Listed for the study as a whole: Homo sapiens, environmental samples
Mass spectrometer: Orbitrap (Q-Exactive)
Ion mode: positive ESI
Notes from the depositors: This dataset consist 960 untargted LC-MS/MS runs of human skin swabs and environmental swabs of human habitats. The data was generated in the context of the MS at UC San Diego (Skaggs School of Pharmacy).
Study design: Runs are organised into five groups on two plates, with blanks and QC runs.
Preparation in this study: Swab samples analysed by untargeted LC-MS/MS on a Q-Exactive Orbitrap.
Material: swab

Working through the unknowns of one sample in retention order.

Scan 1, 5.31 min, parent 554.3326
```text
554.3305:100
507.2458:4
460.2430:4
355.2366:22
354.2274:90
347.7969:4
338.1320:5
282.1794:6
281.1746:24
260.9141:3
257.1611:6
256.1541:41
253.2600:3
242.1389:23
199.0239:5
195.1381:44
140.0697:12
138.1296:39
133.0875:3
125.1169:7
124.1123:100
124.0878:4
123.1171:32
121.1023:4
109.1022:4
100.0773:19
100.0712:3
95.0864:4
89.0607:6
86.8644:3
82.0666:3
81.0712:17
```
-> By mass alone: 124.1123 C8H14N+, 123.1171 C9H15+. Formula: undetermined. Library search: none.

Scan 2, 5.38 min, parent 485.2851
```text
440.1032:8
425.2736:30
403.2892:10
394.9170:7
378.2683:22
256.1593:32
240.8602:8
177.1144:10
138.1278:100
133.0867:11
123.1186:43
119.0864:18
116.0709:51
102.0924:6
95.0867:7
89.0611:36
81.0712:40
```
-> By mass alone: 138.1278 C9H16N+, 133.0867 C6H13O3+, 119.0864 C9H11+, 116.0709 C5H10NO2+, 102.0924 C5H12NO+. Formula: undetermined. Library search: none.

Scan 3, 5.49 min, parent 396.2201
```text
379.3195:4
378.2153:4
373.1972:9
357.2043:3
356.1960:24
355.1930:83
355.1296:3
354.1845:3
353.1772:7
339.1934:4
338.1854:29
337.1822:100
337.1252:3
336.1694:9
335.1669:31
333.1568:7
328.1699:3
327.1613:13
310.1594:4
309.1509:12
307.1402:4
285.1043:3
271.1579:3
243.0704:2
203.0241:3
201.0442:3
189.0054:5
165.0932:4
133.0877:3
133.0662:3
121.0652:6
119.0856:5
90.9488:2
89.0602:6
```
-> By mass alone: 121.0652 C8H9O+, 89.0602 C4H9O2+. Formula: undetermined. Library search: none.

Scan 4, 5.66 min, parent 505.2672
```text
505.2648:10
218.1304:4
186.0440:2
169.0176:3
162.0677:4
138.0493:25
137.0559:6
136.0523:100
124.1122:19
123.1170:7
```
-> By mass alone: 124.1122 C8H14N+, 123.1170 C9H15+. Formula: undetermined. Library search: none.

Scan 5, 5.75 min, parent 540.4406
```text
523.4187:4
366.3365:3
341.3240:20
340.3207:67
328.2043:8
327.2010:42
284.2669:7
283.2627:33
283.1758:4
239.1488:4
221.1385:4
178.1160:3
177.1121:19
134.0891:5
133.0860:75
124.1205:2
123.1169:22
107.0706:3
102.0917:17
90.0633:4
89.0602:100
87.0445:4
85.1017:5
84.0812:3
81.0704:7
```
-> By mass alone: 123.1169 C9H15+, 102.0917 C5H12NO+, 89.0602 C4H9O2+, 85.1017 C6H13+, 81.0704 C6H9+. Formula: undetermined. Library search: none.

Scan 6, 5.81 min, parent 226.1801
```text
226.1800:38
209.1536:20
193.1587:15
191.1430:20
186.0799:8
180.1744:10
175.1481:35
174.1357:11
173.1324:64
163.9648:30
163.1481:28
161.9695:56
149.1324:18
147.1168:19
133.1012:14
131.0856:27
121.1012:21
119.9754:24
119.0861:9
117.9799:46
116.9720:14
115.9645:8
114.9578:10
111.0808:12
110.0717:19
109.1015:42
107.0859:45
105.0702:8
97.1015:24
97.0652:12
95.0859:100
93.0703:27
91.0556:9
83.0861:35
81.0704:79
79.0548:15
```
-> Composition C13H24NO2+; not identified further. This scan alone may not settle the call. Estimated probability 0.93.
Assigned peaks: 79.0548 C6H7+; 81.0704 C6H9+; 83.0861 C6H11+; 93.0703 C7H9+; 95.0859 C7H11+; 97.0652 C6H9O+; 97.1015 C7H13+; 105.0702 C8H9+; 107.0859 C8H11+; 109.1015 C8H13+; 111.0808 C7H11O+; 119.0861 C9H11+; 121.1012 C9H13+; 131.0856 C10H11+ (loss of C3H13NO2); 133.1012 C10H13+ (loss of C3H11NO2); 147.1168 C11H15+ (loss of C2H9NO2); 149.1324 C11H17+ (loss of C2H7NO2); 163.1481 C12H19+ (loss of CH5NO2); 173.1324 C13H17+ (loss of 2 H2O + NH3); 180.1744 C12H22N+ (loss of CH2O2); 191.1430 C13H19O+ (loss of H2O + NH3); 209.1536 C13H21O2+ (loss of NH3); 226.1800 C13H24NO2+ precursor

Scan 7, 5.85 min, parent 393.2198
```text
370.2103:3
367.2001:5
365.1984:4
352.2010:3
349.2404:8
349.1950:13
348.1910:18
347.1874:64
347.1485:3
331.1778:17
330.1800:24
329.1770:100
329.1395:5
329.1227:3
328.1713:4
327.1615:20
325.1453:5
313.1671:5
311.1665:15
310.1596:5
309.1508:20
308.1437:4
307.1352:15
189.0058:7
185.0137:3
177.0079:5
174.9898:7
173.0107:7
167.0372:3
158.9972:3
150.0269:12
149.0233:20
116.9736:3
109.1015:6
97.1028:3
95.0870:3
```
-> Likely calcium adduct ion: CaC15H37N4O3S+. Estimated probability 0.57.

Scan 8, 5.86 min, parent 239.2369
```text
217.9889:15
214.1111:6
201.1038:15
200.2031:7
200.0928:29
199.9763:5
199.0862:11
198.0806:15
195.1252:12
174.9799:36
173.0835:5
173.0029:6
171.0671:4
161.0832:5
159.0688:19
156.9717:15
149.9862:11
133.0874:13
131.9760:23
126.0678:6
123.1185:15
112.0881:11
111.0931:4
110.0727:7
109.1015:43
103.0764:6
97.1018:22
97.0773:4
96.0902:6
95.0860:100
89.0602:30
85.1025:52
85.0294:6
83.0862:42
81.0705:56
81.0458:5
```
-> Composition C16H31O+; not identified further.

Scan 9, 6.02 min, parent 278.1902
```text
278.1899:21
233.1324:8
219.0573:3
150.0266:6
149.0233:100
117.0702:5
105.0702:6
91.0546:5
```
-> Composition C20H24N+; not identified further. Some main peaks are unassigned, so the spectrum may be mixed.

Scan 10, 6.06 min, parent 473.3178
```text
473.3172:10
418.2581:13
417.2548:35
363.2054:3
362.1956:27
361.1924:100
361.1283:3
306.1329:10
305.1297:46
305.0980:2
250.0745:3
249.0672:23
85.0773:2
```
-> Likely formula C29H45O3P ([M+H]+, ion C29H46O3P+).

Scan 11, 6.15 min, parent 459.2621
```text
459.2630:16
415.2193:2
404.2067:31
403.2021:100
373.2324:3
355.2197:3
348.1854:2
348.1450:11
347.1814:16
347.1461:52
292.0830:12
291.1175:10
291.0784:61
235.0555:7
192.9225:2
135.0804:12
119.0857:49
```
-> Losses from the precursor: C4H8 to 403.2021. By mass alone: 119.0857 C9H11+. Formula: undetermined. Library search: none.

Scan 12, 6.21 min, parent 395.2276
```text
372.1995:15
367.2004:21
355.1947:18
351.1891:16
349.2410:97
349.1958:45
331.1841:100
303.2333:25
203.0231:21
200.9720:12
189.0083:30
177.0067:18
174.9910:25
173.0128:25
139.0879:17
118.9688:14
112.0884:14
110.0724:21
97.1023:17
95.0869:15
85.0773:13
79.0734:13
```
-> Likely calcium adduct ion: CaC16H39N2O4S+. Estimated probability 0.64.

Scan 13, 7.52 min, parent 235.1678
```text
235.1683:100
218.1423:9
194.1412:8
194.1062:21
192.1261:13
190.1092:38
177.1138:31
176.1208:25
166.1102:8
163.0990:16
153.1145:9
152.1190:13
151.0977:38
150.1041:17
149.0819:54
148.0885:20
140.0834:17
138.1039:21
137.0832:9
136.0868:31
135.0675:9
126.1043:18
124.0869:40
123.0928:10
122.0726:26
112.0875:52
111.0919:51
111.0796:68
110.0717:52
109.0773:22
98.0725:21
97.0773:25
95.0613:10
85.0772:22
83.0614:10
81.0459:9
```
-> Losses from the precursor: NH3 to 218.1423. By mass alone: 136.0868 C7H10N3+, 124.0869 C6H10N3+, 112.0875 C5H10N3+, 110.0717 C5H8N3+. Formula: undetermined. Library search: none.

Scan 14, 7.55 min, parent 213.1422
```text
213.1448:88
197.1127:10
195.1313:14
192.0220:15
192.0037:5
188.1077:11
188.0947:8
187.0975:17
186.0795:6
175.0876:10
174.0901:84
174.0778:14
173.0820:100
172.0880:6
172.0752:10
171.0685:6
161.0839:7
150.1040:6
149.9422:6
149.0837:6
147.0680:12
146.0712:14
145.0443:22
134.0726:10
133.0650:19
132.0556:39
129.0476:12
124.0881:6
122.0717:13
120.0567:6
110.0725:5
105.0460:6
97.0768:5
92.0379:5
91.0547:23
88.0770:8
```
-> Losses from the precursor: H2O to 195.1313. Formula: undetermined. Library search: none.
